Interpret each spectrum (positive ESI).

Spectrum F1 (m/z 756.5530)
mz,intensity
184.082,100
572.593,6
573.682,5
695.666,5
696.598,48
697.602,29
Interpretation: Best ion formula, uncertain: C42H79NO8P+. Retention 52.2 min.

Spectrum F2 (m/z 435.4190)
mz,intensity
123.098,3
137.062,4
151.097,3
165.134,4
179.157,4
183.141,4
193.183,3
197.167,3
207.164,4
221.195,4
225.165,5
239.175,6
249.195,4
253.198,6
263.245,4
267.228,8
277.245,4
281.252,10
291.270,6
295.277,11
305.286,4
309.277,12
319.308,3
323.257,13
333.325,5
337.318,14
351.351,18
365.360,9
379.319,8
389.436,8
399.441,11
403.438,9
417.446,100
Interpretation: The ion is C29H55O2+. This scan alone may not settle the call. Some main peaks are unassigned, so the spectrum may be mixed. Retention 51.9 min.

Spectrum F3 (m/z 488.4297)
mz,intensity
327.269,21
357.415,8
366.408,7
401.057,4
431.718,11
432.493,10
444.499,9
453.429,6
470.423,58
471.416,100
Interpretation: Best ion formula, uncertain: C28H58NO5+. This scan alone may not settle the call. Retention 52.7 min.

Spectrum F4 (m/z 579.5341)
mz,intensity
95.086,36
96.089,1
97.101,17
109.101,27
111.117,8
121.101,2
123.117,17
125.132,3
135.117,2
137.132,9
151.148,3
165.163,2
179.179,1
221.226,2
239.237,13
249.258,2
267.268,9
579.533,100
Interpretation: Best ion formula, uncertain: C37H71O4+. Retention 52.3 min.
Peak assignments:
- 579.533 = C37H71O4+ (precursor)
- 267.268 = C18H35O+
- 249.258 = C18H33+
- 239.237 = C16H31O+
- 221.226 = C16H29+
- 165.163 = C12H21+
- 151.148 = C11H19+
- 137.132 = C10H17+
- 135.117 = C10H15+
- 125.132 = C9H17+
- 123.117 = C9H15+
- 121.101 = C9H13+
- 111.117 = C8H15+
- 109.101 = C8H13+
- 97.101 = C7H13+
- 95.086 = C7H11+

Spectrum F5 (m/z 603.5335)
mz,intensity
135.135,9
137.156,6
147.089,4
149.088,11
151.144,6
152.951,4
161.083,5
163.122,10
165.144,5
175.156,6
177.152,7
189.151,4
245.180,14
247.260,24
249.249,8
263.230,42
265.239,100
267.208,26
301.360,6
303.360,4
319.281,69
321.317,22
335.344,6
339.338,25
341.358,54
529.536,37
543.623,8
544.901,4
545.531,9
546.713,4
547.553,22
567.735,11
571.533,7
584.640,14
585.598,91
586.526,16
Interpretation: Best ion formula, uncertain: C39H71O4+. Retention 51.4 min.

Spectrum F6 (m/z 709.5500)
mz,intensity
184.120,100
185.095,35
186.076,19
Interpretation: A weak lead: PC 29:0, C37H74NO8P, [M+NH4]+. This scan alone may not settle the call. (p = 0.58). Retention 51.3 min.
Peak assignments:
- 186.076 = C8H12NO4+

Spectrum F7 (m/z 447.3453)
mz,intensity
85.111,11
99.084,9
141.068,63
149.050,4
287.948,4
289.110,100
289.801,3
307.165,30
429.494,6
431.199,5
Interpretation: Best ion formula, uncertain: C28H47O4+. This scan alone may not settle the call. Some main peaks are unassigned, so the spectrum may be mixed. Retention 53.0 min.

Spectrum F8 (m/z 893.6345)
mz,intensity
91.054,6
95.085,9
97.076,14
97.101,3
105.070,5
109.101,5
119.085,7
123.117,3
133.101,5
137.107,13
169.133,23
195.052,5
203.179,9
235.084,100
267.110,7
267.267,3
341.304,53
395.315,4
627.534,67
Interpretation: Small ions: 137.107 C8H13N2+, 119.085 C9H11+, 97.076 C5H9N2+, 95.085 C7H11+, 91.054 C7H7+. Retention 52.9 min.

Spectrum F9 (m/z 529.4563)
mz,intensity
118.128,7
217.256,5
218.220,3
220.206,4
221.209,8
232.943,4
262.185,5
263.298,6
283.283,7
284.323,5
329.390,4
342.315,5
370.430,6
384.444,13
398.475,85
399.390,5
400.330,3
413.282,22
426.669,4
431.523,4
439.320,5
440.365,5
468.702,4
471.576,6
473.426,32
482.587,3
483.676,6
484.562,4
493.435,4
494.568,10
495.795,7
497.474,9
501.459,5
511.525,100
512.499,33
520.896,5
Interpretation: Best ion formula, uncertain: C30H61N2O5+. Another ion of the same compound would help confirm this. Retention 52.7 min.

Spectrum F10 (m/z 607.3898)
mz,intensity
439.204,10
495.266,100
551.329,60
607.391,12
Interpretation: Ion C38H56O4P+, likely [M+H]+ of C38H55O4P; structure open. (p = 0.86). Retention 51.3 min.
Peak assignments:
- 607.391 = C38H56O4P+ (precursor)
- 551.329 = C34H48O4P+ loss of C4H8
- 495.266 = C30H40O4P+
- 439.204 = C26H32O4P+
Structure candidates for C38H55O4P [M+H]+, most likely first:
- CC(C)(C)c1ccc(OP(=O)(Oc2ccc(C(C)(C)C)cc2C(C)(C)C)Oc2ccc(C(C)(C)C)cc2C(C)(C)C)cc1 (in silico), p=16%
- (2-tert-butylphenyl) bis(2,4-ditert-butylphenyl) phosphate, CC(C)(C)c1ccc(OP(=O)(Oc2ccccc2C(C)(C)C)Oc2ccc(C(C)(C)C)cc2C(C)(C)C)c(C(C)(C)C)c1, p=4%
- none of these, p=80%

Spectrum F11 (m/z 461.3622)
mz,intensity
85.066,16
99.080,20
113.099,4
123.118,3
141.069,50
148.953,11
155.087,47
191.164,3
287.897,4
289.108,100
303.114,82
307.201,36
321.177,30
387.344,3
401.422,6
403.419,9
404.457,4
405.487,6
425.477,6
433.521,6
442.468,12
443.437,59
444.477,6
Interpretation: The ion is C29H49O4+. This scan alone may not settle the call. Some main peaks are unassigned, so the spectrum may be mixed. Retention 51.7 min.

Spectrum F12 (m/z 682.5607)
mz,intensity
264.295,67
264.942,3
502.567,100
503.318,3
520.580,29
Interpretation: The ion is C40H76NO7+. This scan alone may not settle the call. Retention 52.3 min.

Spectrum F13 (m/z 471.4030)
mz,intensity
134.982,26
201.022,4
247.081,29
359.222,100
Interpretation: The ion is C28H55O5+. This scan alone may not settle the call. Some main peaks are unassigned, so the spectrum may be mixed. Retention 52.7 min.

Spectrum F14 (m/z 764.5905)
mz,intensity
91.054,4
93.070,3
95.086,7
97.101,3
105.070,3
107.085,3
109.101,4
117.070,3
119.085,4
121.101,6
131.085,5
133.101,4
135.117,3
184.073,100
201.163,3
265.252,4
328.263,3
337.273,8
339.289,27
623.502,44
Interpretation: Small ions: 121.101 C9H13+, 95.086 C7H11+. Retention 51.7 min.

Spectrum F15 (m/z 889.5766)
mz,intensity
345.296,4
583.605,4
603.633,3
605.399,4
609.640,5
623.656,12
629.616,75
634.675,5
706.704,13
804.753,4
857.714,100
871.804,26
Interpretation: Best ion formula, uncertain: C47H86O13P+. This scan alone may not settle the call. Some main peaks are unassigned, so the spectrum may be mixed. Retention 51.5 min.

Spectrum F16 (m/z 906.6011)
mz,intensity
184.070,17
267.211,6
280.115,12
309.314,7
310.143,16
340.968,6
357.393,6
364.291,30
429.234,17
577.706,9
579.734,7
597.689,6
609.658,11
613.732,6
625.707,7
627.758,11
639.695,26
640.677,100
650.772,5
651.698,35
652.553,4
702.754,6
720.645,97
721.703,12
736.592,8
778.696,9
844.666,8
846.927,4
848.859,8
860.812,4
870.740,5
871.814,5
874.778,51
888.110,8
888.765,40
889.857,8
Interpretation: Best ion formula, uncertain: C47H89NO13P+. Another ion of the same compound would help confirm this. (p = 0.82). Retention 51.4 min.
Peak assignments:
- 736.592 = C40H82NO10+
- 652.553 = C39H74NO6+
- 609.658 = C41H85O2+
- 309.314 = C21H41O+
- 267.211 = C20H27+

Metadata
Organism or sample type: Homo sapiens
MS platform: LTQ Orbitrap Velos
Preparation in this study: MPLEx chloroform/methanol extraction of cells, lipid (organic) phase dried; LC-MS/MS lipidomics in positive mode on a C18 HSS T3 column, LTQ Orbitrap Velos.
Material: primary lung fibroblasts
Treatment: mock infection (control)
Method: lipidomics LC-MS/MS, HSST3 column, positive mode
Time: 24 h
Title: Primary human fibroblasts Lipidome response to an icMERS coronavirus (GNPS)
